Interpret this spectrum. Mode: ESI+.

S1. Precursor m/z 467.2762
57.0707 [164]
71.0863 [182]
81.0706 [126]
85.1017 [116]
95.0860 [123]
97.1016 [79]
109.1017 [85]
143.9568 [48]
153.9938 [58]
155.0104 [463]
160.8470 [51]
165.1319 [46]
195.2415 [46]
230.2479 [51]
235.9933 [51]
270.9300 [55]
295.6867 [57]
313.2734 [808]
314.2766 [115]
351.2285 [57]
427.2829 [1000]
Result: Tentatively the lipid LPG 16:0 (C22H45O9P, [M+H-H2O]+). Confidence 0.53. It comes off at 383 s.
Peaks: m/z 313.2734 C19H37O3+ (loss of C3H7O5P) | m/z 155.0104 C3H8O5P+ | m/z 109.1017 C8H13+ | m/z 97.1016 C7H13+ | m/z 95.0860 C7H11+ | m/z 85.1017 C6H13+ | m/z 81.0706 C6H9+ | m/z 71.0863 C5H11+ | m/z 57.0707 C4H9+

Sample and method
Organism: Rattus norvegicus
Acquired on: Q Exactive
Strain: Sprague Dawley
Latitude and longitude as deposited: 42.06 N, 87.67 W
Sleep: sleep deprivation
Material: feces
Treatment: control diet
Extract: methanol-water methanol-water (1:1)
Time: time point 3
Method: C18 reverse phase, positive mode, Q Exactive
Dataset: ONR Primary - Stool and Plasma
Tags: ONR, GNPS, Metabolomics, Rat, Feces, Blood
